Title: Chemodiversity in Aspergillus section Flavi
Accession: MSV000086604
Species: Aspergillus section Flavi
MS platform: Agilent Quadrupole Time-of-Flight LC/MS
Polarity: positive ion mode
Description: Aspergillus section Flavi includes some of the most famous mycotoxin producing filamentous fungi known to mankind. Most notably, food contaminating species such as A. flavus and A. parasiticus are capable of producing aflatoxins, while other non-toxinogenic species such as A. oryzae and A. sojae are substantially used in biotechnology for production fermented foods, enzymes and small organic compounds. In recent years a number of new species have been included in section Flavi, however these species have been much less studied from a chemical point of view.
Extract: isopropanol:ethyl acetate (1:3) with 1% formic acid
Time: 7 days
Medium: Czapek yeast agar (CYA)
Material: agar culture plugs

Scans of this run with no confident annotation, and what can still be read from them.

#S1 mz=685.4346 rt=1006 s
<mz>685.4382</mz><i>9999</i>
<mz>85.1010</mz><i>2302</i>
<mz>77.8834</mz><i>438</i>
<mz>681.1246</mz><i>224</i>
[M+Na]+ of C42H63O4P; best candidate, uncertain: Tris(2,4-di-tert-butylphenyl)phosphate, CC(C)(C)c1ccc(OP(=O)(Oc2ccc(C(C)(C)C)cc2C(C)(C)C)Oc2ccc(C(C)(C)C)cc2C(C)(C)C)c(C(C)(C)C)c1. Likely class: Organic phosphoric acids and derivatives. This ion alone may not settle the call. Estimated probability 0.62.
Peak formulas, by exact mass: 85.1010: C6H13+; 685.4382: C42H63NaO4P+ (precursor)

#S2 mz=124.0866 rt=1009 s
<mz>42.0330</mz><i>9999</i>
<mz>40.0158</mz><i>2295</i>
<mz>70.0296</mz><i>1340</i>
C6H10N3+; most likely C6H9N3 as [M+H]+. No structure assigned. Estimated probability 0.81.
Ranked candidates for C6H9N3 [M+H]+: benzene-1,3,5-triamine, Nc1cc(N)cc(N)c1, p=34%; benzene-1,2,4-triamine, Nc1ccc(N)c(N)c1, p=11%; 3,3'-Iminobispropanenitrile, N#CCCNCCC#N, p=9%; 2-amino-4,6-dimethylpyrimidine, Cc1cc(C)nc(N)n1, p=6%; other, p=40%
Peak formulas, by exact mass: 42.0330: C2H4N+ (loss of C4H6N2)

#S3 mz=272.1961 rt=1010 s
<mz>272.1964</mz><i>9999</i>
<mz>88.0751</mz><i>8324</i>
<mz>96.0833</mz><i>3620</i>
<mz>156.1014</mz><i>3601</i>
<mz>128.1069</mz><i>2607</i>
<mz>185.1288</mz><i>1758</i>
Ion formula probably C13H26N3O3+. This scan alone may not settle the call. Estimated probability 0.69.
Peak formulas, by exact mass: 88.0751: C4H10NO+; 128.1069: C7H14NO+; 156.1014: C8H14NO2+; 185.1288: C9H17N2O2+ (loss of C4H9NO); 272.1964: C13H26N3O3+ (precursor)

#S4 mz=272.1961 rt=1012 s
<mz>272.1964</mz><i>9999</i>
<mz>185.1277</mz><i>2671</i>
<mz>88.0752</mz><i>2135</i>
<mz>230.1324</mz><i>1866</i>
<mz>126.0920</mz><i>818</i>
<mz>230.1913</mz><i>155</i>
Ion formula probably C13H26N3O3+. This scan alone may not settle the call. Estimated probability 0.67.
Peak formulas, by exact mass: 88.0752: C4H10NO+; 126.0920: C7H12NO+; 185.1277: C9H17N2O2+ (loss of C4H9NO); 272.1964: C13H26N3O3+ (precursor)

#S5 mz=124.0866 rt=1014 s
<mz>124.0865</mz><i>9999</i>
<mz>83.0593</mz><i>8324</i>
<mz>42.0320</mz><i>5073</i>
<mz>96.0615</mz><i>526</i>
Ion formula C6H10N3+; adduct and structure open. Likely class: Organonitrogen compounds. This scan alone may not settle the call. Estimated probability 0.97.
Peak formulas, by exact mass: 83.0593: C4H7N2+ (loss of C2H3N); 124.0865: C6H10N3+ (precursor)

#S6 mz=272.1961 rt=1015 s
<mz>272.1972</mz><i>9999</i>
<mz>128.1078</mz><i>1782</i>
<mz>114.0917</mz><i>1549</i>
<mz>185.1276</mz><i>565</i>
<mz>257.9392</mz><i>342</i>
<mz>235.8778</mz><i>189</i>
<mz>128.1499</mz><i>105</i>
C13H26N3O3+; most likely C13H25N3O3 as [M+H]+. No structure assigned. Estimated probability 0.73.
Peak formulas, by exact mass: 114.0917: C6H12NO+; 128.1078: C7H14NO+; 185.1276: C9H17N2O2+ (loss of C4H9NO); 272.1972: C13H26N3O3+ (precursor)

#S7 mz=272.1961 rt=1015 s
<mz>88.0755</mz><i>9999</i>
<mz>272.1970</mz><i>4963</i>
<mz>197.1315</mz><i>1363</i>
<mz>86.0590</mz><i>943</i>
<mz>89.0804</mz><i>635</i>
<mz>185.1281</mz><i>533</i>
Ion formula probably C13H26N3O3+. This scan alone may not settle the call. Estimated probability 0.65.
Peak formulas, by exact mass: 86.0590: C4H8NO+; 88.0755: C4H10NO+; 185.1281: C9H17N2O2+ (loss of C4H9NO); 272.1970: C13H26N3O3+ (precursor)

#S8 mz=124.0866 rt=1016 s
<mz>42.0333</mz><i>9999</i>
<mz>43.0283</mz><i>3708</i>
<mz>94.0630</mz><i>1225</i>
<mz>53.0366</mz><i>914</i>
C6H10N3+; most likely C6H9N3 as [M+H]+. No structure assigned. Estimated probability 0.77.
Ranked candidates for C6H9N3 [M+H]+: 2,4,6-trimethyl-1,3,5-triazine, Cc1nc(C)nc(C)n1, p=22%; other, p=78%
Peak formulas, by exact mass: 42.0333: C2H4N+ (loss of C4H6N2)

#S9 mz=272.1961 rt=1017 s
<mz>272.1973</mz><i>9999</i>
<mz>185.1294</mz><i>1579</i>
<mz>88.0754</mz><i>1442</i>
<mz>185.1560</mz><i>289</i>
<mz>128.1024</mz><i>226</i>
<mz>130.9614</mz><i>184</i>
Ion formula probably C13H26N3O3+. This scan alone may not settle the call.

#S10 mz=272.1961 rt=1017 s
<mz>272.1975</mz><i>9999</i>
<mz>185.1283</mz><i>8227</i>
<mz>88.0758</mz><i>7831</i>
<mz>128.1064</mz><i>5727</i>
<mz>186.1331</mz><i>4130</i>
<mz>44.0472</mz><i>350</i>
Ion formula probably C13H26N3O3+. This scan alone may not settle the call. Estimated probability 0.68.
Peak formulas, by exact mass: 88.0758: C4H10NO+; 128.1064: C7H14NO+; 185.1283: C9H17N2O2+ (loss of C4H9NO); 272.1975: C13H26N3O3+ (precursor)

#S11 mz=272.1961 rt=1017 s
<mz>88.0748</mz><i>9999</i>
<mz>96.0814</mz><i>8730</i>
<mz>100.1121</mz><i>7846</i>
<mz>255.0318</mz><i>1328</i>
Ion formula probably C13H26N3O3+. This scan alone may not settle the call. Estimated probability 0.71.
Peak formulas, by exact mass: 88.0748: C4H10NO+; 96.0814: C6H10N+; 100.1121: C6H14N+

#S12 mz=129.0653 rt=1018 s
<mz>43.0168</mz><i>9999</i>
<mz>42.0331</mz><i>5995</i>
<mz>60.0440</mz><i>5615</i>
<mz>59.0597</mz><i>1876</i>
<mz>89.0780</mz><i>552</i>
Ion formula C5H9N2O2+; adduct and structure open. This scan alone may not settle the call. Estimated probability 0.98.
Peak formulas, by exact mass: 42.0331: C2H4N+ (loss of C3H5NO2); 43.0168: C2H3O+ (loss of C3H6N2O); 59.0597: C2H7N2+ (loss of C3H2O2); 60.0440: C2H6NO+ (loss of C3H3NO)

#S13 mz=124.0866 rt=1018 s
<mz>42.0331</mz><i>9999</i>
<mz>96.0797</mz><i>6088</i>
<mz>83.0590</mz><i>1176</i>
[M+H]+ of C6H9N3; best candidate, uncertain: 3,3'-Iminobispropanenitrile, N#CCCNCCC#N. Likely class: Organonitrogen compounds. Estimated probability 0.60.
Ranked candidates for C6H9N3 [M+H]+: 3,3'-Iminobispropanenitrile, N#CCCNCCC#N, p=60%; other, p=40%
Peak formulas, by exact mass: 42.0331: C2H4N+ (loss of C4H6N2); 83.0590: C4H7N2+ (loss of C2H3N)

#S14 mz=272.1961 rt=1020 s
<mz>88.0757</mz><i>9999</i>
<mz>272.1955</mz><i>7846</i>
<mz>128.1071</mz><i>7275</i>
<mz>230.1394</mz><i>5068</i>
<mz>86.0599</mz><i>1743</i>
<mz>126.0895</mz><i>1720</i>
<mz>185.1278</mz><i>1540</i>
C13H26N3O3+; most likely C13H25N3O3 as [M+H]+. No structure assigned. This scan alone may not settle the call. Estimated probability 0.70.
Peak formulas, by exact mass: 86.0599: C4H8NO+; 88.0757: C4H10NO+; 128.1071: C7H14NO+; 185.1278: C9H17N2O2+ (loss of C4H9NO); 272.1955: C13H26N3O3+ (precursor)

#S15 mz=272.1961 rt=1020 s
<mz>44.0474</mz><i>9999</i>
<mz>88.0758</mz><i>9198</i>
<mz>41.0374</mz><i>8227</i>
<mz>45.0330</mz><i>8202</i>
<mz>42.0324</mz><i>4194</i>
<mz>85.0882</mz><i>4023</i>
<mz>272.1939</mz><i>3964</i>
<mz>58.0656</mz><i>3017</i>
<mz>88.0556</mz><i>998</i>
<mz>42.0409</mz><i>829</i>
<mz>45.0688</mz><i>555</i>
Ion formula probably C13H26N3O3+. This scan alone may not settle the call. Estimated probability 0.72.
Peak formulas, by exact mass: 41.0374: C3H5+; 45.0330: C2H5O+; 45.0688: C3H9+; 58.0656: C3H8N+; 88.0758: C4H10NO+; 272.1939: C13H26N3O3+ (precursor)
